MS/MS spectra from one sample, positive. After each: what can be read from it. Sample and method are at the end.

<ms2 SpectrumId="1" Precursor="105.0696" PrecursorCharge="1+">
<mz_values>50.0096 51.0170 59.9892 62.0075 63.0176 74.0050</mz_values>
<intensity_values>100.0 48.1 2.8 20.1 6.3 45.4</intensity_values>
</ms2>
Composition C8H9+; not identified further. Some main peaks are unassigned, so the spectrum may be mixed. tR 2.0 min.

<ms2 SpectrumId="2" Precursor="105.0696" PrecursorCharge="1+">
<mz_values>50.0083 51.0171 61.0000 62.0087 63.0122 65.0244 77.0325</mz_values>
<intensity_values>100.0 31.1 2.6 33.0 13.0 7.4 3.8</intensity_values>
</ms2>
Composition C8H9+; not identified further. Some main peaks are unassigned, so the spectrum may be mixed. tR 2.0 min.

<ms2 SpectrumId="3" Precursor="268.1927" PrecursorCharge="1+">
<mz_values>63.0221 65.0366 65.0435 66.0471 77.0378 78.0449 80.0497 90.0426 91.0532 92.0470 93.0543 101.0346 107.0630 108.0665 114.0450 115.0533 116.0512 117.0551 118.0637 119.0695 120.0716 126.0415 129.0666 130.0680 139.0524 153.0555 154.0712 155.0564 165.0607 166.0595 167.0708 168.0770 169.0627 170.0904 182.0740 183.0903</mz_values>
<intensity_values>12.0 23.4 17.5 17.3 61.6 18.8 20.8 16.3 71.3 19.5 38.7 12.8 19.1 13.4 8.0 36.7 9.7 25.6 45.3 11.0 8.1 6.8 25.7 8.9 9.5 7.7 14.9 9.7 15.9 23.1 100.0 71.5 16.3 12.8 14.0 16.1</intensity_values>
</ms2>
By mass alone: 93.0543 C3H9O3+, 80.0497 C5H6N+. No formula scored well. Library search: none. tR 1.9 min.

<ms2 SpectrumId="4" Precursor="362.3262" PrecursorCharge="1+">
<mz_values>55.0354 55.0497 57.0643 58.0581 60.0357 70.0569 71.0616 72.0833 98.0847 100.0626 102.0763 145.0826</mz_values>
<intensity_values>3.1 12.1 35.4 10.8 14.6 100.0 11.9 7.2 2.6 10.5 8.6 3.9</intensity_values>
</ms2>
Ion formula probably C20H44NO4+. A better scan would help confirm this. Some main peaks are unassigned, so the spectrum may be mixed. tR 2.0 min.

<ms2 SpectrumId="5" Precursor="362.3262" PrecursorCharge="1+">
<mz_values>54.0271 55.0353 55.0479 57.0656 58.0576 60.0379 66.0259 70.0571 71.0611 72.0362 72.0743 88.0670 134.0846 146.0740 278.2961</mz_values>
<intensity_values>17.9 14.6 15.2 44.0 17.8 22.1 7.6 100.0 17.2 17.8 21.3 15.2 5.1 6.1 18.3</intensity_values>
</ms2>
Ion formula probably C20H44NO4+. A better scan would help confirm this. Some main peaks are unassigned, so the spectrum may be mixed. tR 2.0 min.

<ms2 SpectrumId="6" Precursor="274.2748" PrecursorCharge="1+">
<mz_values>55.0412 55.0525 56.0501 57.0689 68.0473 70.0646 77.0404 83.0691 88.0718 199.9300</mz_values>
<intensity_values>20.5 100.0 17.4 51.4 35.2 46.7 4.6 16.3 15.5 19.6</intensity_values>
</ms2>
[M+H]+ of C16H35NO2; probably Lauryldiethanolamine, CCCCCCCCCCCCN(CCO)CCO or a near isomer. Likely class: Organonitrogen compounds. Estimated probability 0.81. tR 1.9 min.
Possible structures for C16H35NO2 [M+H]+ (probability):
  Lauryldiethanolamine, CCCCCCCCCCCCN(CCO)CCO: 81%
  none of these: 19%
Peak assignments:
  55.0525 C4H7+
  56.0501 C3H6N+
  57.0689 C4H9+
  70.0646 C4H8N+

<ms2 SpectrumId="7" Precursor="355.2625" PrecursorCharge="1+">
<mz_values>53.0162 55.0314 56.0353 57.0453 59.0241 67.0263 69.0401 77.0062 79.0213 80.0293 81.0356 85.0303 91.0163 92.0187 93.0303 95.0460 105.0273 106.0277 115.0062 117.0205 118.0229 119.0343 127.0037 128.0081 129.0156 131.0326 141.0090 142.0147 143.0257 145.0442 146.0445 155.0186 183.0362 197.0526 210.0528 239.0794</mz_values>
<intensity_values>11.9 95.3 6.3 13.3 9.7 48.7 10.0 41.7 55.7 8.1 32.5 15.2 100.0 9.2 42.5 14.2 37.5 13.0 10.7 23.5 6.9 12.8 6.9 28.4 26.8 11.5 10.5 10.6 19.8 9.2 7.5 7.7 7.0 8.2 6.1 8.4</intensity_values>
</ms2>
Composition C24H35O2+; not identified further. This ion alone may not settle the call. Some main peaks are unassigned, so the spectrum may be mixed. tR 1.9 min.

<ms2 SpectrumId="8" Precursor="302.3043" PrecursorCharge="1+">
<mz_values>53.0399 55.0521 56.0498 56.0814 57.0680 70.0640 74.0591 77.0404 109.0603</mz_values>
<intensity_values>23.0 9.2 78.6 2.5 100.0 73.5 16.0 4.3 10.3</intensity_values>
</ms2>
Ion C18H40NO2+, likely [M+H]+ of C18H39NO2; structure open. Estimated probability 0.78. tR 2.2 min.
Peak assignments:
  53.0399 C4H5+
  56.0498 C3H6N+
  70.0640 C4H8N+
  74.0591 C3H8NO+

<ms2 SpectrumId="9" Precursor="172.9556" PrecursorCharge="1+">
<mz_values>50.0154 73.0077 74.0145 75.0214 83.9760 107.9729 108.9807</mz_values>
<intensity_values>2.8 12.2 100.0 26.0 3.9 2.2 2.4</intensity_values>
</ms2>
Reads as inorganic or metal-containing ion. A better scan would help confirm this. Estimated probability 0.78. tR 2.2 min.

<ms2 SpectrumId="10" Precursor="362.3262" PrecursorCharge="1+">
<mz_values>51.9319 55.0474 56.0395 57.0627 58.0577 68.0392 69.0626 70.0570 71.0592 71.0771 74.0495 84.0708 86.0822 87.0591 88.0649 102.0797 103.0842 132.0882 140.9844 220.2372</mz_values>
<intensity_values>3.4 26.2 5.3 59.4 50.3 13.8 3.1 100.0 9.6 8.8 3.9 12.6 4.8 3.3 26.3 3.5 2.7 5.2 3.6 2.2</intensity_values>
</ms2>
Composition C20H44NO4+; not identified further. A better scan would help confirm this. Some main peaks are unassigned, so the spectrum may be mixed. tR 1.9 min.

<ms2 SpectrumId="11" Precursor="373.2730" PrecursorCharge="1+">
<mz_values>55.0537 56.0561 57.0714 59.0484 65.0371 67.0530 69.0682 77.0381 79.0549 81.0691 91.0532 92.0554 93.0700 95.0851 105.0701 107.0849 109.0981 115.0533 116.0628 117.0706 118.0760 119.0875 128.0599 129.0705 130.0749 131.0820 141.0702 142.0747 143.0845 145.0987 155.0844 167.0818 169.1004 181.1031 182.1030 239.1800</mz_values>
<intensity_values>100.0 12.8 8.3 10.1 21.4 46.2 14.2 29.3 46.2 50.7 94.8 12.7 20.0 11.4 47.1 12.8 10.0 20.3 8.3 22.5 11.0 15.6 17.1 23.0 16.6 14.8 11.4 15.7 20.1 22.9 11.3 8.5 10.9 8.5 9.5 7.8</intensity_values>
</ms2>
Ion C24H37O3+, likely [M+H]+ of C24H36O3; structure open. Likely class: Steroids and steroid derivatives. Estimated probability 0.75. tR 1.8 min.
Peak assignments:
  55.0537 C4H7+
  59.0484 C3H7O+
  65.0371 C5H5+
  67.0530 C5H7+
  69.0682 C5H9+
  77.0381 C6H5+
  79.0549 C6H7+
  81.0691 C6H9+
  91.0532 C7H7+
  93.0700 C7H9+
  95.0851 C7H11+
  105.0701 C8H9+
  107.0849 C8H11+
  115.0533 C9H7+
  117.0706 C9H9+
  129.0705 C10H9+
  141.0702 C11H9+
  143.0845 C11H11+
  155.0844 C12H11+
  169.1004 C13H13+
  239.1800 C18H23+

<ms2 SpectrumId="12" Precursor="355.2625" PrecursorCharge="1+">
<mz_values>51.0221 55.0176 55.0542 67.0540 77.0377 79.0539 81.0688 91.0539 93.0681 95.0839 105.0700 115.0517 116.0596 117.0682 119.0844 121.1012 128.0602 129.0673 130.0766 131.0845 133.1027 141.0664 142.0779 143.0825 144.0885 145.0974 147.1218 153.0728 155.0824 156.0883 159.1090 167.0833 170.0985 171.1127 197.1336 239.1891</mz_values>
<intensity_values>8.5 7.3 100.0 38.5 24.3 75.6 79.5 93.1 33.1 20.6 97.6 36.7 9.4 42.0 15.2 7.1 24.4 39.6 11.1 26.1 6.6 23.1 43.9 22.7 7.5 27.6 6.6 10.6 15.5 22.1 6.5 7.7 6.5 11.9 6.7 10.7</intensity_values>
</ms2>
By mass alone: 121.1012 C9H13+, 105.0700 C8H9+, 55.0542 C4H7+, 55.0176 C3H3O+. No formula scored well. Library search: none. tR 1.9 min.

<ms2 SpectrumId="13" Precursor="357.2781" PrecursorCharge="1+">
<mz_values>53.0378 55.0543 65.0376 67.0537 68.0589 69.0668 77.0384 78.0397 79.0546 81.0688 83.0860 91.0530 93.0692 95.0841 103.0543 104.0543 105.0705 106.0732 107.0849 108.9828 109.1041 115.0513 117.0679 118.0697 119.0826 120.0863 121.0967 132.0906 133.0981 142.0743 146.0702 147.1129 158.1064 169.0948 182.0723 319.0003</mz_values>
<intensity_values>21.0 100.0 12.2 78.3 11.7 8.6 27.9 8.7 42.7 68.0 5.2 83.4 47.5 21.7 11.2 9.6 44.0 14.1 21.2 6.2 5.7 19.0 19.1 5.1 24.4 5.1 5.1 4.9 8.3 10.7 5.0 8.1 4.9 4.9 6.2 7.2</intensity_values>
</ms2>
Ion formula probably C24H37O2+. Estimated probability 0.56. tR 2.2 min.
Peak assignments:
  53.0378 C4H5+
  55.0543 C4H7+
  65.0376 C5H5+
  67.0537 C5H7+
  77.0384 C6H5+
  79.0546 C6H7+
  81.0688 C6H9+
  83.0860 C6H11+
  91.0530 C7H7+
  93.0692 C7H9+
  95.0841 C7H11+
  103.0543 C8H7+
  105.0705 C8H9+
  107.0849 C8H11+
  117.0679 C9H9+

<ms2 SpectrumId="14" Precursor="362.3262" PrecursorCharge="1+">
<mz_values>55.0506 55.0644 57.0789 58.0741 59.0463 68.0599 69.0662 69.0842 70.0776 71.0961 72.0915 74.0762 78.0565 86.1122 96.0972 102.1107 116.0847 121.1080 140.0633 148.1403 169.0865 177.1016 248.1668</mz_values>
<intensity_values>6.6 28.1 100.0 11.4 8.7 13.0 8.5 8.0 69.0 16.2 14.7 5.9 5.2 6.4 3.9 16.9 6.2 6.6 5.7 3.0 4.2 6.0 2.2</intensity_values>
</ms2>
Composition C20H44NO4+; not identified further. A better scan would help confirm this. Some main peaks are unassigned, so the spectrum may be mixed. tR 2.0 min.

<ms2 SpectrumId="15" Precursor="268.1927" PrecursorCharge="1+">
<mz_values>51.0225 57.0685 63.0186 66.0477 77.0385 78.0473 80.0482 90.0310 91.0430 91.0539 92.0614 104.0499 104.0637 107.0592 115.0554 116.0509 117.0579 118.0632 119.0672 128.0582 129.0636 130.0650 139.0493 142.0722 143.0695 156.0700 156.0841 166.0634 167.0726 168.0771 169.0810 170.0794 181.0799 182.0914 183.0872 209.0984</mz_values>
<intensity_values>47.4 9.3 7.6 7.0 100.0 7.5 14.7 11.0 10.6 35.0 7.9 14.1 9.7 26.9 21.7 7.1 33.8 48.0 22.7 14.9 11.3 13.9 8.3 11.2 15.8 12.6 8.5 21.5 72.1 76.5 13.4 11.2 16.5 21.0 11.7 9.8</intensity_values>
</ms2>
By mass alone: 77.0385 C6H5+, 57.0685 C4H9+. No formula scored well. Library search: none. tR 1.9 min.

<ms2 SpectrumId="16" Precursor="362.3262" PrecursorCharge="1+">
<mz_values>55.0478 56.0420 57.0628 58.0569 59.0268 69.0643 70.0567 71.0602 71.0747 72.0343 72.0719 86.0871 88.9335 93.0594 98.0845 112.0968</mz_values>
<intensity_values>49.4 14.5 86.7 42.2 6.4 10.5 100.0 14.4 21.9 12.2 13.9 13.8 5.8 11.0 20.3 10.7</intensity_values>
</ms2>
Ion formula probably C20H44NO4+. A better scan would help confirm this. Some main peaks are unassigned, so the spectrum may be mixed. tR 2.0 min.

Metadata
Organism or sample type: Antarctic bacteria
MS platform: Agilent QTOF
Medium: CGA
Treatment: sodium nitroprusside (SNP)
Title: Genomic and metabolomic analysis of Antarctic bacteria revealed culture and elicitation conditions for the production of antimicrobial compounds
